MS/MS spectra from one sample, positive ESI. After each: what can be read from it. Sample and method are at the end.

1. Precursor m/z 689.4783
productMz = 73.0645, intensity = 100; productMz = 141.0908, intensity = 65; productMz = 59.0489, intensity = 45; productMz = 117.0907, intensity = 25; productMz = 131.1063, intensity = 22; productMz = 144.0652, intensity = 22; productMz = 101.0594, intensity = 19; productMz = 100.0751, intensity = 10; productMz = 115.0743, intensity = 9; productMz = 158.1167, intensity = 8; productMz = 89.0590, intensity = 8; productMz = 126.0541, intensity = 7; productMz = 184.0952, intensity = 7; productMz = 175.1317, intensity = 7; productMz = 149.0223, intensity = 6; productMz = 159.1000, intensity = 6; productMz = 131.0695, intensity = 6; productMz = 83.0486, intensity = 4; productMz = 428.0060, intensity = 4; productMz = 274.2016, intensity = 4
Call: Small ions: 144.0652 C6H10NO3+, 141.0908 C8H13O2+, 131.1063 C7H15O2+, 117.0907 C6H13O2+, 101.0594 C5H9O2+, 100.0751 C5H10NO+, 73.0645 C4H9O+, 59.0489 C3H7O+. Formula: undetermined. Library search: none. Retention 16.2 min.

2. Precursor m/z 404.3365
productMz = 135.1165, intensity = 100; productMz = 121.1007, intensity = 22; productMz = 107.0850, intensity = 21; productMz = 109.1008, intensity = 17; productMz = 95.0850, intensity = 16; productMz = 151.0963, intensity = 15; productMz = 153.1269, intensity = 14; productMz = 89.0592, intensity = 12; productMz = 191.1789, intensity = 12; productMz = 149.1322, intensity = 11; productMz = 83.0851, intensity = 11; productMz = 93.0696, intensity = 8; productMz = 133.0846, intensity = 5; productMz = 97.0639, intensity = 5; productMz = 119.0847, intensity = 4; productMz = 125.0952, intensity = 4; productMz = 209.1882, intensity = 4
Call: Tentative composition C22H46NO5+. This scan alone may not settle the call. (p = 0.72). Retention 16.3 min.
Peak formulas, by exact mass: 191.1789 = C14H23+; 153.1269 = C10H17O+; 151.0963 = C6H15O4+; 149.1322 = C11H17+; 135.1165 = C10H15+; 125.0952 = C8H13O+; 121.1007 = C9H13+; 119.0847 = C9H11+; 109.1008 = C8H13+; 107.0850 = C8H11+; 97.0639 = C6H9O+; 95.0850 = C7H11+; 93.0696 = C7H9+; 83.0851 = C6H11+

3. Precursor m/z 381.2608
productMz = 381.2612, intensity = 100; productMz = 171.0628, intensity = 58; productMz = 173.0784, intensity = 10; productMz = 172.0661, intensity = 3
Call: Tentative composition C20H38NaO5+. (p = 0.67). Retention 16.3 min.
Peak formulas, by exact mass: 381.2612 = C20H38NaO5+ precursor; 173.0784 = C6H14NaO4+; 171.0628 = C6H12NaO4+

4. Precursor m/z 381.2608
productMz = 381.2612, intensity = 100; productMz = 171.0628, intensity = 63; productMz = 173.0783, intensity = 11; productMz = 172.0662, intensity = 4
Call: Tentative composition C20H38NaO5+. (p = 0.67). Retention 16.3 min.
Peak formulas, by exact mass: 381.2612 = C20H38NaO5+ precursor; 173.0783 = C6H14NaO4+; 171.0628 = C6H12NaO4+

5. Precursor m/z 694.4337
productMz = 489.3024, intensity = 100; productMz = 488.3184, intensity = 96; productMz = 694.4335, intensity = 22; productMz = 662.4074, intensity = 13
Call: Losses from the precursor: CH4O to 662.4074. Candidate ion formulas, none certain: C32H65NNaO13+ 0.36. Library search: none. Retention 16.1 min.

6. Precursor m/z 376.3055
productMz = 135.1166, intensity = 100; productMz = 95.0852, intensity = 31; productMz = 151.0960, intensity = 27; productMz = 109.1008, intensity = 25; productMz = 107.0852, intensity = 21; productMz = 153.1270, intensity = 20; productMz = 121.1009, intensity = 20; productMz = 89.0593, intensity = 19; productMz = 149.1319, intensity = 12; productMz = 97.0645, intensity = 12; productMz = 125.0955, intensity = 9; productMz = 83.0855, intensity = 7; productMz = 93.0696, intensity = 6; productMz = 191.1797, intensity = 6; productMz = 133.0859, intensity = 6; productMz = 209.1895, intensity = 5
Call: Likely formula C20H38O5 ([M+NH4]+, ion C20H42NO5+). (p = 0.89). Retention 16.3 min.
Peak formulas, by exact mass: 191.1797 = C14H23+; 153.1270 = C10H17O+; 151.0960 = C6H15O4+; 149.1319 = C11H17+; 135.1166 = C10H15+; 125.0955 = C8H13O+; 121.1009 = C9H13+; 109.1008 = C8H13+; 107.0852 = C8H11+; 97.0645 = C6H9O+; 95.0852 = C7H11+; 93.0696 = C7H9+; 83.0855 = C6H11+

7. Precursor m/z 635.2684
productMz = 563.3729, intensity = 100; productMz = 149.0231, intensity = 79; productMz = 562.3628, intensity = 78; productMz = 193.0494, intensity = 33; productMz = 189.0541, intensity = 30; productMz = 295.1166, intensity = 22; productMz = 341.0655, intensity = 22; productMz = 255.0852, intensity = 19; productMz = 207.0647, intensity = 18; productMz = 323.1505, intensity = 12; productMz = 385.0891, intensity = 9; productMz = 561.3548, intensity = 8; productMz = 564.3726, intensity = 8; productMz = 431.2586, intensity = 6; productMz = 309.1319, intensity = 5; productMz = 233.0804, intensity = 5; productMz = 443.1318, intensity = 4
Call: Likely formula C32H42O13 ([M+H]+, ion C32H43O13+). This ion alone may not settle the call. (p = 0.89). Retention 16.1 min.
Peak formulas, by exact mass: 443.1318 = C23H23O9+; 431.2586 = C29H35O3+; 341.0655 = C18H13O7+; 309.1319 = C16H21O6+; 295.1166 = C15H19O6+; 255.0852 = C12H15O6+; 233.0804 = C13H13O4+; 207.0647 = C11H11O4+; 193.0494 = C10H9O4+; 189.0541 = C11H9O3+; 149.0231 = C8H5O3+

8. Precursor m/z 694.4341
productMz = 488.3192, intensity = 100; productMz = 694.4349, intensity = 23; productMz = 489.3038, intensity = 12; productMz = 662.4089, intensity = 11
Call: Losses from the precursor: CH4O to 662.4089. Formula: undetermined. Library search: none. Retention 16.3 min.

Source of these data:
Source given for the study: environmental samples
Instrument: Q Exactive
Preparation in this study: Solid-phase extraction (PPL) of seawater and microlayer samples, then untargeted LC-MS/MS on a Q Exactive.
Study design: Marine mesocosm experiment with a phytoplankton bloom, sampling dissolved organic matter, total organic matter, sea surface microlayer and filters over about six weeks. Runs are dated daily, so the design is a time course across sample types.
Material: filter
Extract: solid-phase extraction (PPL)
Setting: seaspray mesocosm
Project: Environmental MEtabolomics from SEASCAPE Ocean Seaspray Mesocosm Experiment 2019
